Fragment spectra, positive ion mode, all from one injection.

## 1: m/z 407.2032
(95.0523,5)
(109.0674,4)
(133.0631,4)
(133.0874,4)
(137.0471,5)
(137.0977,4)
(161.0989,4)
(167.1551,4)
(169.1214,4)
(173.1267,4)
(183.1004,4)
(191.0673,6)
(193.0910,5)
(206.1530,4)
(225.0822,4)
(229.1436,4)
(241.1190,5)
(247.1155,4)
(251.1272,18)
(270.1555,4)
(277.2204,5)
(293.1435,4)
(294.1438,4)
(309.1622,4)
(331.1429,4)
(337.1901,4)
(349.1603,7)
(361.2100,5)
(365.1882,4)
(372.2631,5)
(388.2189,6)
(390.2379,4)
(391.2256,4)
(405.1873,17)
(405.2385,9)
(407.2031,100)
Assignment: Ion formula probably C22H31O7+. This scan alone may not settle the call. Elutes at 223 s.

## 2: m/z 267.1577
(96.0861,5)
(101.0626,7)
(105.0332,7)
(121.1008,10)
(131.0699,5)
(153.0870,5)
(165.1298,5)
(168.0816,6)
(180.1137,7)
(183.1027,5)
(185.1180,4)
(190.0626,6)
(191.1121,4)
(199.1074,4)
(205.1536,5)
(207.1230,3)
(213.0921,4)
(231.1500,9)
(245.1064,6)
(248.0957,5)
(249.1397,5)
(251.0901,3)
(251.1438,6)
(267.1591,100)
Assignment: The ion is C15H23O4+. This scan alone may not settle the call. Elutes at 223 s.

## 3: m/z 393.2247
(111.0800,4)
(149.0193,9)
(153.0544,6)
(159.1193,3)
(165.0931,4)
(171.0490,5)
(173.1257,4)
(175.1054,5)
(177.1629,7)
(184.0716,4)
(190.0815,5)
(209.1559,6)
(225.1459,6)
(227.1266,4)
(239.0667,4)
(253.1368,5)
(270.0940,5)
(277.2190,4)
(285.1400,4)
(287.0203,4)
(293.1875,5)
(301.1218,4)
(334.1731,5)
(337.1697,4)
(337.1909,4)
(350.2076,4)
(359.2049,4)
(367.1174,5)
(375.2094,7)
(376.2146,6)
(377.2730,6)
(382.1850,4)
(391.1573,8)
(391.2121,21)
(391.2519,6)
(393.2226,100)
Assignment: Ion formula probably C20H34NaO6+. This scan alone may not settle the call. Elutes at 223 s.

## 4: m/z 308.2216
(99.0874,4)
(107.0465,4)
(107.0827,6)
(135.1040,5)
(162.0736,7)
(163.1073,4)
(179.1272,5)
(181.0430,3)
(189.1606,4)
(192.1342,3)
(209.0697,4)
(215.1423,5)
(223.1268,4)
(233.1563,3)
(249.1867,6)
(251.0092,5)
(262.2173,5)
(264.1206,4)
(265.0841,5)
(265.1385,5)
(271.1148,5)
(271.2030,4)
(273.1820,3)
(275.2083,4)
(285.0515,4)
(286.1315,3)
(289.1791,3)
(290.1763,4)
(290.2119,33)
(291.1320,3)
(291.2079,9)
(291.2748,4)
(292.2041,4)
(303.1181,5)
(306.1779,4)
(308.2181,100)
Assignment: Candidate ion formulas, none certain: C18H30NO3+ 0.68. Top candidate: [M+H]+ of C18H29NO3. Under C18H30NO3+: fragment formulas: 290.2119 C18H28NO2+, 262.2173 C17H28NO+, 215.1423 C15H19O+. Neutral losses: H2O to 290.2119, CH2O2 to 262.2173. Elutes at 224 s.

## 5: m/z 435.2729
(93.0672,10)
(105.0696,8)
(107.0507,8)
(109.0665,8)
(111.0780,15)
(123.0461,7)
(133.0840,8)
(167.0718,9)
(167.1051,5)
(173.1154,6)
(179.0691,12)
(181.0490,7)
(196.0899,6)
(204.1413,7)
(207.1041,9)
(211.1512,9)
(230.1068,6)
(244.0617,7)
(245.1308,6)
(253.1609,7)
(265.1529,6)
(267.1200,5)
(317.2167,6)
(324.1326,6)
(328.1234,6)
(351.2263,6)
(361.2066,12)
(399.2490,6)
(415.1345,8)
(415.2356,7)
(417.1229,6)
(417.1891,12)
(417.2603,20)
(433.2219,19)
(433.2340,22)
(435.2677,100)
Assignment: Neutral losses: H2O to 417.2603. By mass alone: 105.0696 C8H9+. Elutes at 224 s.

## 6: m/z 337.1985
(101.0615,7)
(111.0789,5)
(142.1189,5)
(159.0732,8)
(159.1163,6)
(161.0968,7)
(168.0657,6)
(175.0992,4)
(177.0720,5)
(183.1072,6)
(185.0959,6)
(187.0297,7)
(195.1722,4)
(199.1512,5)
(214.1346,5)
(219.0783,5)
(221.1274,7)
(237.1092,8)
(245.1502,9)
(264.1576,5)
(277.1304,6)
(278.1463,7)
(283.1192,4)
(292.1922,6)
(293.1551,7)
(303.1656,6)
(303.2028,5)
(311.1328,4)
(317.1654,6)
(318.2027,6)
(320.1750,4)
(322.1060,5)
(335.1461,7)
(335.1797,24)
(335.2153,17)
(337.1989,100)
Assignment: Ion formula probably C17H30NaO5+. This spectrum alone may not be enough to confirm it. Elutes at 225 s.

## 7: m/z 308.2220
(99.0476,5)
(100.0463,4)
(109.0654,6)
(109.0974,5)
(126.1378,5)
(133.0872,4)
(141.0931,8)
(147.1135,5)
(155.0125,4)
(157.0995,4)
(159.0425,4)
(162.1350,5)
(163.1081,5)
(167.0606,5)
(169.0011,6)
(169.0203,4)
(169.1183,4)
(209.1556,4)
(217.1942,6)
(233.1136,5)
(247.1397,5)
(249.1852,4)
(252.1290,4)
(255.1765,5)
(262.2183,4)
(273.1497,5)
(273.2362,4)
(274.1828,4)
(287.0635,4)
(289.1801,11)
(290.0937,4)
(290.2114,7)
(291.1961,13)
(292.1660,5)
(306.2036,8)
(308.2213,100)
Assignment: The ion is C18H30NO3+. Elutes at 226 s.

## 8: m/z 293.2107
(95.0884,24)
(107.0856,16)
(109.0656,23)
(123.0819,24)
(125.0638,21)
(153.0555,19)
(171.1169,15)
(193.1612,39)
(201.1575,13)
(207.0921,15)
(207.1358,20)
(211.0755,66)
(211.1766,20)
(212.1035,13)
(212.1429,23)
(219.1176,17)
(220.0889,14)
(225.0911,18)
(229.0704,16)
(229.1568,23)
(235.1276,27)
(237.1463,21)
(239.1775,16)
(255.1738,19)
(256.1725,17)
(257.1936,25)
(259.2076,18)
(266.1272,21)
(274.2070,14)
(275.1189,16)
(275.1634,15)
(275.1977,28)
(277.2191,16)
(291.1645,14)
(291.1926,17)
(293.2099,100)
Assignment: Ion formula probably C18H29O3+. This scan alone may not settle the call. Some main peaks are unassigned, so the spectrum may be mixed. Elutes at 226 s.

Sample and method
Source: Homo sapiens
Acquired on: maXis
Preparation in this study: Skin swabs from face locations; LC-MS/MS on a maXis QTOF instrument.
Treatment: Colgate facial cleanser
Material: facial skin swab
Time: day 1, 8 hours after first use
Dataset: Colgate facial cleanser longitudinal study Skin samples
Tags: Facial cleanser, skin, temporal
MassIVE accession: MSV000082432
